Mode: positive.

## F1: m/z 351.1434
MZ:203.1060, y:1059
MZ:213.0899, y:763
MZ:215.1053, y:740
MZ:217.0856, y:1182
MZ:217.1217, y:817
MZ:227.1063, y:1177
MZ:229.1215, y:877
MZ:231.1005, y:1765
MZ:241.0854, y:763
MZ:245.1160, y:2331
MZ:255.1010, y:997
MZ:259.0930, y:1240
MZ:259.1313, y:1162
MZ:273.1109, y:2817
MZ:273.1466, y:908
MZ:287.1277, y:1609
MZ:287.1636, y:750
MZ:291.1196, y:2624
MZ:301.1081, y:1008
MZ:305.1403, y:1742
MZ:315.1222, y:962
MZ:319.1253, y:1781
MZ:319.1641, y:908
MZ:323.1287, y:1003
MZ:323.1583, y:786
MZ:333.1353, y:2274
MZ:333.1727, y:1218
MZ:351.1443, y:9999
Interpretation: Ion C18H23O7+, likely [M+H]+ of C18H22O7; structure open. RT = 315 s.
Peak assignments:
  203.1060 C13H15O2+
  213.0899 C14H13O2+
  215.1053 C14H15O2+
  217.0856 C13H13O3+
  217.1217 C14H17O2+
  227.1063 C15H15O2+
  229.1215 C15H17O2+
  231.1005 C14H15O3+
  241.0854 C15H13O3+
  245.1160 C15H17O3+
  255.1010 C16H15O3+ (C2H8O4 lost)
  259.1313 C16H19O3+ (C2H4O4 lost)
  273.1109 C16H17O4+ (C2H6O3 lost)
  273.1466 C17H21O3+ (CH2O4 lost)
  287.1277 C17H19O4+ (CH2O2 + H2O lost)
  315.1222 C18H19O5+ (2 H2O lost)
  351.1443 precursor

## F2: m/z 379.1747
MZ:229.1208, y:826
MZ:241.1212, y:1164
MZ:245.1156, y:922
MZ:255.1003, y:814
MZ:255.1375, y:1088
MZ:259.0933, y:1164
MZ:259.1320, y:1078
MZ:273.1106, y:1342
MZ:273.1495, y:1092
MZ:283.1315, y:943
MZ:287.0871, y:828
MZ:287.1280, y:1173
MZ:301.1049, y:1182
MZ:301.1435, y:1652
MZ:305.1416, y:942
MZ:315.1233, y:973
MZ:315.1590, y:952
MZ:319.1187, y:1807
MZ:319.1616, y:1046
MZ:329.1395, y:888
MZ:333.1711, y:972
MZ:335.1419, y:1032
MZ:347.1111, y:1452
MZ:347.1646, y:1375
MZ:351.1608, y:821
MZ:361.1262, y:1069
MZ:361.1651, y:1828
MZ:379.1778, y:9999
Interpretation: The ion is C20H27O7+. RT = 341 s

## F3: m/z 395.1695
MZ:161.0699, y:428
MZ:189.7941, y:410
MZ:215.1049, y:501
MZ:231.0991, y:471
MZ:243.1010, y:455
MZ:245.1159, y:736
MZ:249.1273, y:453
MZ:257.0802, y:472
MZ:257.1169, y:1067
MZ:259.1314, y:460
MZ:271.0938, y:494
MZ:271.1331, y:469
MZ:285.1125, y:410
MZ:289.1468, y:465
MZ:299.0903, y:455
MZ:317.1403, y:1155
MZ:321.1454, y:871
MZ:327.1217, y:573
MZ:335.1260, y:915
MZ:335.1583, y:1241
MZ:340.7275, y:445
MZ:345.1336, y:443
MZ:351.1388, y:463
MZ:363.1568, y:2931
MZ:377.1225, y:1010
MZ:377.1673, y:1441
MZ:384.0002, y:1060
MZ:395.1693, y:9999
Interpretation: The ion is C20H27O8+. A better scan would help confirm this. RT = 306 s

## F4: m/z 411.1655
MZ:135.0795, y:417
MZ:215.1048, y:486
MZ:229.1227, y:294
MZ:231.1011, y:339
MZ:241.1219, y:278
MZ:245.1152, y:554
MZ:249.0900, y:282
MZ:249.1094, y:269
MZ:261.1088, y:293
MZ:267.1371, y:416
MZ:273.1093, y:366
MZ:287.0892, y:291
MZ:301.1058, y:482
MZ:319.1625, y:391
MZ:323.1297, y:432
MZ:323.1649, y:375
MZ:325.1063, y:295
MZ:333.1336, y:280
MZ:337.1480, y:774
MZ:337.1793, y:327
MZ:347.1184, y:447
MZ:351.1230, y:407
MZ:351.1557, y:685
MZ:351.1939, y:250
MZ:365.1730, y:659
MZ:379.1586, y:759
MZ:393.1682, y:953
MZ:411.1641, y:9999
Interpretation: Tentative composition C20H27O9+. A better scan would help confirm this. RT = 353 s

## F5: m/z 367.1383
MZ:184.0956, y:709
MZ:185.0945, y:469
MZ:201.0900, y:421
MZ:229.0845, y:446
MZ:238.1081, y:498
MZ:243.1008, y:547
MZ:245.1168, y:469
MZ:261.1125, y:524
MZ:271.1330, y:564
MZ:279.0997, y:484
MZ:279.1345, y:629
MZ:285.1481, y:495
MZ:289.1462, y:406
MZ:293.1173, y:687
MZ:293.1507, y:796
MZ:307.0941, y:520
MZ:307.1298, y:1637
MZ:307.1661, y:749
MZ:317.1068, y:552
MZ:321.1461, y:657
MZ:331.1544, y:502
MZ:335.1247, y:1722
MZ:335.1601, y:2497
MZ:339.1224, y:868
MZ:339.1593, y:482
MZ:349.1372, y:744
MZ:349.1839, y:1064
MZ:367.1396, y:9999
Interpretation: The ion is C18H23O8+. A better scan would help confirm this. RT = 295 s

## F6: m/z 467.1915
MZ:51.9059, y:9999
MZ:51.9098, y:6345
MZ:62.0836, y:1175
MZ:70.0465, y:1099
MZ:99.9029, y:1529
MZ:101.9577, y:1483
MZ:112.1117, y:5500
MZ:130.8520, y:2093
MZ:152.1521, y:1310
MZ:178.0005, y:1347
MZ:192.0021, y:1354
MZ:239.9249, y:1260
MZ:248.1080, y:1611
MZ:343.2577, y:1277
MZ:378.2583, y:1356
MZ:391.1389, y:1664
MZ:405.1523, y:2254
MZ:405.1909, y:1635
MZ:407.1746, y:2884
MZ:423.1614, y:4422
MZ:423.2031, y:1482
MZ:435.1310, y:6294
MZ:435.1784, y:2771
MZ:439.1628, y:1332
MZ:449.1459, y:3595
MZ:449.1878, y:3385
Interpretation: Tentative composition C23H31O10+. A better scan would help confirm this. RT = 347 s

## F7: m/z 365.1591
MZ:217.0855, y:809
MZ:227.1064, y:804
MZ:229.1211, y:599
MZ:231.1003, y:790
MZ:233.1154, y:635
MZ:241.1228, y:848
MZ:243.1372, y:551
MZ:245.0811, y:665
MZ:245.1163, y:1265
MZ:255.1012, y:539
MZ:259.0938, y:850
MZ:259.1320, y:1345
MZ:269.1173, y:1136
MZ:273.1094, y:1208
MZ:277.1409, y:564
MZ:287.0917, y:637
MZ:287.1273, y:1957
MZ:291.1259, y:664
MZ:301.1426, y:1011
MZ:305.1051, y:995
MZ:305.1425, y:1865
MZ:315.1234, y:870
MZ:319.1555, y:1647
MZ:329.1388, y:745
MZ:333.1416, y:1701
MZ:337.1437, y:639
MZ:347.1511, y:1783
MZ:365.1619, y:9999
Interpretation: Losses from the precursor: CH2O2 + H2O to 301.1426, C5H8O4 to 233.1154. RT = 321 s

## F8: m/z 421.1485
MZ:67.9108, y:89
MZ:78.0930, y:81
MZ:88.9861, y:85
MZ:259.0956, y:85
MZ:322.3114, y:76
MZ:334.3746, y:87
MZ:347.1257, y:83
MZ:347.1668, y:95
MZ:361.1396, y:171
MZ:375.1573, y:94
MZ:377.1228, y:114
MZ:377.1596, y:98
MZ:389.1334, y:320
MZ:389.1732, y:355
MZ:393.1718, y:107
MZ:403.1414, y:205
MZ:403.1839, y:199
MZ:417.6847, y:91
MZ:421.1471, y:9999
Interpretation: Tentative composition C21H25O9+. A better scan would help confirm this. RT = 290 s

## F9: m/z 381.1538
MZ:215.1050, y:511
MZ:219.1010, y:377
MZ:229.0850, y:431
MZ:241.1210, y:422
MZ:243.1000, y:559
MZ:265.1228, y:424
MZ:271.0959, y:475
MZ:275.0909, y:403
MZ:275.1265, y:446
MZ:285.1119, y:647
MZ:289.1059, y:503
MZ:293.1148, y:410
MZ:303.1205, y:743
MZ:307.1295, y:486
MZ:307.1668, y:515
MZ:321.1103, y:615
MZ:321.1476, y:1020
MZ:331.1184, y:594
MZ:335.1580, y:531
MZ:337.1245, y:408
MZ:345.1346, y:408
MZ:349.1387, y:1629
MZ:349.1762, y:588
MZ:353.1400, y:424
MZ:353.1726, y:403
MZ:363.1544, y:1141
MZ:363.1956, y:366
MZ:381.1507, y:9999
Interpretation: The ion is C19H25O8+. A better scan would help confirm this. RT = 327 s

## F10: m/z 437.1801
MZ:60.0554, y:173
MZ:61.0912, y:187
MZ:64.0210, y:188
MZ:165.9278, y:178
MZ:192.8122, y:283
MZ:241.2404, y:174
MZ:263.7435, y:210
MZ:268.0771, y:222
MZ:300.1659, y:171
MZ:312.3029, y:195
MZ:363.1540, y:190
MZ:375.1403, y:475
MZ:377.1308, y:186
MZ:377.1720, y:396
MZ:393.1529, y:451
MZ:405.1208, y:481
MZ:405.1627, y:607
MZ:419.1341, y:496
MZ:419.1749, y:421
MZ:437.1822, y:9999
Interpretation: The ion is C22H29O9+. A better scan would help confirm this. RT = 312 s

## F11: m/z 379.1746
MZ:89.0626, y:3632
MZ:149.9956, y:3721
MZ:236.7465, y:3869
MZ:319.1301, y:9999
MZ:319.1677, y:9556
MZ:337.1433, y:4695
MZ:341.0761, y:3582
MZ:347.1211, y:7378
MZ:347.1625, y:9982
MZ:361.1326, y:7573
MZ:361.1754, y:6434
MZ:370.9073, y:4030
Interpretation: The ion is C20H27O7+. A better scan would help confirm this. RT = 310 s

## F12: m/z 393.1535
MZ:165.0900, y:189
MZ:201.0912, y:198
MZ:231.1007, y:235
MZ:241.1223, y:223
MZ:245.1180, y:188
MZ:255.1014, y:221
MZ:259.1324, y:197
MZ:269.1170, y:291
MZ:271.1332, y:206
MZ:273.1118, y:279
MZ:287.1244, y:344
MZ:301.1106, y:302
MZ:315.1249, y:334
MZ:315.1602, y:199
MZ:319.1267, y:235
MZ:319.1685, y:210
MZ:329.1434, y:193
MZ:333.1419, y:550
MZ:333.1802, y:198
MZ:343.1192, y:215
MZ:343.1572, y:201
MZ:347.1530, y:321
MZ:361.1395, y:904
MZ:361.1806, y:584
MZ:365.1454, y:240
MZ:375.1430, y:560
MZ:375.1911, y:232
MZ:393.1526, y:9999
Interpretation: The ion is C20H25O8+. A better scan would help confirm this. RT = 318 s

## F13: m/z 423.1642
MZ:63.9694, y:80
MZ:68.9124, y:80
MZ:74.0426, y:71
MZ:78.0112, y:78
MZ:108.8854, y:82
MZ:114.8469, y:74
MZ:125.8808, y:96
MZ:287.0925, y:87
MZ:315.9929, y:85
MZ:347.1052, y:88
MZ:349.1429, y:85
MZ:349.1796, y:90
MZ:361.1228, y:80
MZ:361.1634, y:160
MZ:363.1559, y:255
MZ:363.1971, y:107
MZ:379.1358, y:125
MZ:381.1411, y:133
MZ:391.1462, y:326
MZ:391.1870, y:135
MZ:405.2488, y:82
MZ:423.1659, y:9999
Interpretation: The ion is C21H27O9+. A better scan would help confirm this. RT = 330 s

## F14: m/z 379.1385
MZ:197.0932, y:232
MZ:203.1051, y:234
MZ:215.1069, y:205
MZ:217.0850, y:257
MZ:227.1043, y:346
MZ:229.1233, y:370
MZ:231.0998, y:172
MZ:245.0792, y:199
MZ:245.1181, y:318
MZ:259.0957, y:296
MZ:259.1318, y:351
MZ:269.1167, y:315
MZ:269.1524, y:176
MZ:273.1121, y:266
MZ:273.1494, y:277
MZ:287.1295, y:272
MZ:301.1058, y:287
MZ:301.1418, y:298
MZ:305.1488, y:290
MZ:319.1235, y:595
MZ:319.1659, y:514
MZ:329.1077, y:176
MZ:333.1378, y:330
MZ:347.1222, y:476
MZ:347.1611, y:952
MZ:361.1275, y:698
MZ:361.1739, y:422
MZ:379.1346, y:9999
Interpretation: Losses from the precursor: H2O to 361.1275, C6H10O5 to 217.0850. RT = 294 s

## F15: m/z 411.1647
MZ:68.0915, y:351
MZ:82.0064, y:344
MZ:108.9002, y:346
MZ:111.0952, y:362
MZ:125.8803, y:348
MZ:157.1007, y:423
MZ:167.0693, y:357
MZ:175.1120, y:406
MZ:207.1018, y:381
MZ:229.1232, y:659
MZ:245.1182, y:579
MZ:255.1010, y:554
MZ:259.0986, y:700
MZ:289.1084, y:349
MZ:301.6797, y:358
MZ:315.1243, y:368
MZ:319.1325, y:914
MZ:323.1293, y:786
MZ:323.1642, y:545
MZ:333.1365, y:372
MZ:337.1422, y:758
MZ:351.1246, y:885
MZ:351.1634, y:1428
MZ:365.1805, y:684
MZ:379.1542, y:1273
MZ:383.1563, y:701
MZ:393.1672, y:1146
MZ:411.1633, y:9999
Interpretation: The ion is C20H27O9+. A better scan would help confirm this. RT = 309 s

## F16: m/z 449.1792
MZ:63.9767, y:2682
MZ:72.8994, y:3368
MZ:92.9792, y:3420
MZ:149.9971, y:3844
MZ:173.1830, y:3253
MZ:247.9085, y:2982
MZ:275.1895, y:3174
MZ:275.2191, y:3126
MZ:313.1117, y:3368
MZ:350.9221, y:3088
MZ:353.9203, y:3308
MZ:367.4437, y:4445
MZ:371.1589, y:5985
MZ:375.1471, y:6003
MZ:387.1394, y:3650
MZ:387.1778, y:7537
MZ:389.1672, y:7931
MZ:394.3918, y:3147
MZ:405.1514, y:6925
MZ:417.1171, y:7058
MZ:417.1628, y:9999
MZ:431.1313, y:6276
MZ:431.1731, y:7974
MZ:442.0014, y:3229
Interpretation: The ion is C23H29O9+. A better scan would help confirm this. RT = 332 s

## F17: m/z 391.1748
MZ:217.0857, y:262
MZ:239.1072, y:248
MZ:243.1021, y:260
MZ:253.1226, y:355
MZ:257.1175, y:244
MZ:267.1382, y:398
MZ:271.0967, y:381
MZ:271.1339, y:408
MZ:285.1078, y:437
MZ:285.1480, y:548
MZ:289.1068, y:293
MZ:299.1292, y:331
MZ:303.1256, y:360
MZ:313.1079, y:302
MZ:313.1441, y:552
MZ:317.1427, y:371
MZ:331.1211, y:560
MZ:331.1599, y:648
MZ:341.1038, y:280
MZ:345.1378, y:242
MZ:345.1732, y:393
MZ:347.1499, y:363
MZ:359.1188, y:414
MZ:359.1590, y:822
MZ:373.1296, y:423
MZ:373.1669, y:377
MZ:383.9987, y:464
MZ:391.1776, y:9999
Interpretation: No annotation. RT = 347 s

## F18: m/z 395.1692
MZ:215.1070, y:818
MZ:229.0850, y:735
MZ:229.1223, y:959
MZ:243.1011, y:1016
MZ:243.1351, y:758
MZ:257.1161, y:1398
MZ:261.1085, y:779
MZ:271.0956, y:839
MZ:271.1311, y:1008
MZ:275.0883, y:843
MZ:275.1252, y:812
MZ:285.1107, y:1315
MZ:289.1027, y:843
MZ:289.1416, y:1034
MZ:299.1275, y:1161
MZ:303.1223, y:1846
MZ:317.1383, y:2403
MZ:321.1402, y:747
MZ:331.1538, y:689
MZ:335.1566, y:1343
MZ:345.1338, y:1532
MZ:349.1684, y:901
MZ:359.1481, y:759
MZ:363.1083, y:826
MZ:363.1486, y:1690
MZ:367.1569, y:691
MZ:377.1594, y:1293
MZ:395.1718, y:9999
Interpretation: Losses from the precursor: 2 H2O to 359.1481. RT = 350 s

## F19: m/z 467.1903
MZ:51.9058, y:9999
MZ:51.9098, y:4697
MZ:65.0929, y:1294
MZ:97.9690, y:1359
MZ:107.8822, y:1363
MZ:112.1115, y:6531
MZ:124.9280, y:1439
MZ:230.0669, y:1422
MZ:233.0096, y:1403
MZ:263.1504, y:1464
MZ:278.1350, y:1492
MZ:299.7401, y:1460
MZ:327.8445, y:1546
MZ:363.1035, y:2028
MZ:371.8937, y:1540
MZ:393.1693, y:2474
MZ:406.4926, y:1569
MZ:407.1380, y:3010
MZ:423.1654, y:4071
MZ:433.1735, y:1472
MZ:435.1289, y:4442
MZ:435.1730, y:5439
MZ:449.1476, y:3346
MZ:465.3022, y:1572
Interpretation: Tentative composition C23H31O10+. A better scan would help confirm this. RT = 323 s

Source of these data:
Source given for the study: environmental samples
MS platform: Q Exactive
Sample metadata: setting: Eastern Tropical North Pacific, deep water (>500 m); material: deep seawater dissolved organic matter
Title: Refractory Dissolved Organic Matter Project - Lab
